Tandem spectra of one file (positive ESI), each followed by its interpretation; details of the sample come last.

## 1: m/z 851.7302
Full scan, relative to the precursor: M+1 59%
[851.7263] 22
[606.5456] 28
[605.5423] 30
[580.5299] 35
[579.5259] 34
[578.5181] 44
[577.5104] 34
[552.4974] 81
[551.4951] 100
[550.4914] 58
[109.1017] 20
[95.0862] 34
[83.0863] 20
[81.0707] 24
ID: Small ions: 109.1017 C8H13+, 95.0862 C7H11+, 83.0863 C6H11+, 81.0707 C6H9+. Retention time: 16.3 min. Collision energy 25.

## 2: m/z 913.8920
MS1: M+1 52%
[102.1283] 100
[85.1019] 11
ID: Small ions: 102.1283 C6H16N+, 85.1019 C6H13+. Retention time: 16.3 min. Collision energy 25.

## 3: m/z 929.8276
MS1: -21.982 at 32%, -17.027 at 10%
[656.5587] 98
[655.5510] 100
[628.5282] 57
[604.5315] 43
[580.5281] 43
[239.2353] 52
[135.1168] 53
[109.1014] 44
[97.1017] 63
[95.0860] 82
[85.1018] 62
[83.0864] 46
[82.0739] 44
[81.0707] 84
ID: The ion is C58H109N2O6+. Another ion of the same compound would help confirm this. Retention time: 16.5 min. Collision energy 25.

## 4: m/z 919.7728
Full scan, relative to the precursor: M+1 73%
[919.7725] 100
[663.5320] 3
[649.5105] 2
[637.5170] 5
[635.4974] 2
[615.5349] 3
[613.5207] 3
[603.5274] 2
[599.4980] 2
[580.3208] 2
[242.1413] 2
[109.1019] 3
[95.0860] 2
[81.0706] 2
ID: Tentative composition C58H104NaO6+. Retention time: 16.5 min. Collision energy 25.

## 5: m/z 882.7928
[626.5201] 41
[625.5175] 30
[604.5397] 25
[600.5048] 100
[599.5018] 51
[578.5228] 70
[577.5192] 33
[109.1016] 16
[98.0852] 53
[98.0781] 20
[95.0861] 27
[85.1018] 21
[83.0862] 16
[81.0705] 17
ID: Small ions: 109.1016 C8H13+, 95.0861 C7H11+, 85.1018 C6H13+, 83.0862 C6H11+, 81.0705 C6H9+. The spectrum may be mixed. Retention time: 16.6 min. Collision energy 25.

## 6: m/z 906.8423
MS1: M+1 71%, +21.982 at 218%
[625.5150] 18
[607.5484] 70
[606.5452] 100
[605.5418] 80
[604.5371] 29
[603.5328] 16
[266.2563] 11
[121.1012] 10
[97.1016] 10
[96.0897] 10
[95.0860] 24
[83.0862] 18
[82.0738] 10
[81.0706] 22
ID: Small ions: 121.1012 C9H13+, 97.1016 C7H13+, 95.0860 C7H11+, 83.0862 C6H11+, 81.0706 C6H9+. Retention time: 16.6 min. Collision energy 25.

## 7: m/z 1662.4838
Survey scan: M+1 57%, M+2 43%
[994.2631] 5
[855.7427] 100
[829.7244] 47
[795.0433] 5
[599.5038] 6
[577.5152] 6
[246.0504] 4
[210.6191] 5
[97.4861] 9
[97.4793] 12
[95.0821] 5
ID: Tentative composition C106H197O12+. Another ion of the same compound would help confirm this. Much of the strong signal is not assigned to this ion. Retention time: 16.6 min. Collision energy 25.

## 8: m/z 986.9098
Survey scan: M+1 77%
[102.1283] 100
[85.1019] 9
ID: Tentative composition C63H120NO6+. (p = 0.79). Retention time: 16.7 min. Collision energy 25.
Assigned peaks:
- 85.1019 = C6H13+

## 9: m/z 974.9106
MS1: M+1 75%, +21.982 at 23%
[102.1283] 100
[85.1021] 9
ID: Tentative composition C62H120NO6+. (p = 0.72). Retention time: 16.7 min. Collision energy 25.
Assigned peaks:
- 85.1021 = C6H13+

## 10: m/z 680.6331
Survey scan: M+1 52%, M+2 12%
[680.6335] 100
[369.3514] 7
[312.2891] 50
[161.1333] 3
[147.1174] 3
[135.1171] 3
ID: Small ions: 161.1333 C12H17+, 147.1174 C11H15+, 135.1171 C10H15+. Retention time: 16.8 min. Collision energy 25.

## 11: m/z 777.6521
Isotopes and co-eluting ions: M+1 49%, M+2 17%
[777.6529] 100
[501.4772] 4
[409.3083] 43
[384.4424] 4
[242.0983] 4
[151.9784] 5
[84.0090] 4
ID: Probably CE 26:5, C53H86O2, as [M+Na]+. Another ion of the same compound would help confirm this. (p = 0.80). Retention time: 17.0 min. Collision energy 25.
Assigned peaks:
- 777.6529 = C53H86NaO2+ (precursor)
- 409.3083 = C26H42NaO2+

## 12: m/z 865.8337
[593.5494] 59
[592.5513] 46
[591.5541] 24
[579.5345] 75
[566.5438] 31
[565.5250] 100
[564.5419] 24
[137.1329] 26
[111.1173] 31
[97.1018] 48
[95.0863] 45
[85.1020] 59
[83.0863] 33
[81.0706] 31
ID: The ion is C54H109N2O5+. Another ion of the same compound would help confirm this. Retention time: 17.0 min. Collision energy 25.

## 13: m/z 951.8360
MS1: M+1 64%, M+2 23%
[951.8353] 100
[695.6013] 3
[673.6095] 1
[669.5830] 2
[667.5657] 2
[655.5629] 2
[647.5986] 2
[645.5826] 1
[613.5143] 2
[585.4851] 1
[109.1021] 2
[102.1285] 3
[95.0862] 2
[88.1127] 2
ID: Tentative composition C60H112NaO6+. This scan alone may not settle the call. Retention time: 17.2 min. Collision energy 25.

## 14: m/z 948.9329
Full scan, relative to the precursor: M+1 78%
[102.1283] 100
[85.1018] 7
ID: Small ions: 102.1283 C6H16N+, 85.1018 C6H13+. Retention time: 17.2 min. Collision energy 25.

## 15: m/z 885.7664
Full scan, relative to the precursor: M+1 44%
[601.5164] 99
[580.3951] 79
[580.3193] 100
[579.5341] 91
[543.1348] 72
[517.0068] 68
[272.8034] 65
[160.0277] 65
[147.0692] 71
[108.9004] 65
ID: Tentative composition C55H106KO5+. Another ion of the same compound would help confirm this. Retention time: 17.2 min. Collision energy 25.

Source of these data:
Organism or sample type: Homo sapiens
Mass spectrometer: Thermo Q Exactive Orbitrap
Run details: method: positive ion mode; strain: RCC4; genotype: STBD1 knockdown (shSTBD1); material: renal cancer cells; extract: methanol-chloroform lipid extraction; medium: DMEM with 10% fetal bovine serum
Project: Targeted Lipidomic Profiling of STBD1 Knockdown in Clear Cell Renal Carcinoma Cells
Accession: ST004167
